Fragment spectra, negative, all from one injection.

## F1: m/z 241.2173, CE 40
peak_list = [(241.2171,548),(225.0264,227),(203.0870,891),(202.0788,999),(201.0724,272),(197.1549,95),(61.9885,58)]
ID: Composition C15H29O2-; not identified further. Much of the strong signal is not assigned to this ion. The spectrum may be mixed. Observed at 0.8 min.

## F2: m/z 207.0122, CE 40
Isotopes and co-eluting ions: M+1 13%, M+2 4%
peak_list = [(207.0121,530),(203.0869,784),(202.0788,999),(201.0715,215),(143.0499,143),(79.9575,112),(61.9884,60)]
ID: Ion C10H7O3S-, likely [M-H]- of C10H8O3S; structure open. Much of the strong signal is not assigned to this ion. Observed at 0.8 min.

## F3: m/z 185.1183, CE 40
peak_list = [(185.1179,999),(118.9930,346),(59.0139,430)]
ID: Composition C10H17O3-; not identified further. This scan alone may not settle the call. Estimated probability 0.93. The spectrum may be mixed. Observed at 0.8 min.
Peaks:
- 185.1179: precursor
- 59.0139: C2H3O2-

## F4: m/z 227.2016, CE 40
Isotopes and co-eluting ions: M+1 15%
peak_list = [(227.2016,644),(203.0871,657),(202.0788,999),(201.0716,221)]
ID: Composition C14H27O2-; not identified further. Much of the strong signal is not assigned to this ion. Observed at 0.8 min.

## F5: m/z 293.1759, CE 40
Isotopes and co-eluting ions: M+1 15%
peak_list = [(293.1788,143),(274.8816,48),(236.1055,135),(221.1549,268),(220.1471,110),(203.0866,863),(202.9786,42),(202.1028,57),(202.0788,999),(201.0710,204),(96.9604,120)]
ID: Tentative composition C17H25O4-. Much of the strong signal is not assigned to this ion. Observed at 0.8 min.

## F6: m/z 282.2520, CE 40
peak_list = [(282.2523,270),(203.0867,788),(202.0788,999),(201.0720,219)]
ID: Composition C18H33O2-; not identified further. What was isolated is the M+1 isotope of that ion. Observed at 0.8 min.

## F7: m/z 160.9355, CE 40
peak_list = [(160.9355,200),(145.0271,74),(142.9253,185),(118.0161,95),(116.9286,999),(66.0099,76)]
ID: Likely inorganic or metal-containing ion. Estimated probability 0.80. Observed at 0.8 min.

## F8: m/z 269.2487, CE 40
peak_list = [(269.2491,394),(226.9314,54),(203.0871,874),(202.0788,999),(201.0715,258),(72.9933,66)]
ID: Tentative composition C17H33O2-. Much of the strong signal is not assigned to this ion. The spectrum may be mixed. Observed at 0.8 min.

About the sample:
Instrument: Thermo Orbitrap Exploris 120
Run type: pooled QC
This injection: material: Tumor cells; chromatography: HILIC; Atlantis Premier BEH Z-HILIC Column (2.1 × 100 mm, 1.7 μm)
Data set: Metabolic Flux Analysis of Glycolysis and the Pentose Phosphate Pathway Using U-¹³C-Glucose Stable Isotope Tracing in Wild-type and sgTIGAR HT-29 Cl.16E Cells
